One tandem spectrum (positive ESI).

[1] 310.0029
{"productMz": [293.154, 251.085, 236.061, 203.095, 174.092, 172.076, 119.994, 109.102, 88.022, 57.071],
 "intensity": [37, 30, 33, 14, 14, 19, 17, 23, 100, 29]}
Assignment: Low-mass fragments fit 109.102 C8H13+, 57.071 C4H9+. RT 30.2 min.

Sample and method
Source given for the study: environmental samples
Method: amino acid targeted analysis
Material: fracking fluid
Study: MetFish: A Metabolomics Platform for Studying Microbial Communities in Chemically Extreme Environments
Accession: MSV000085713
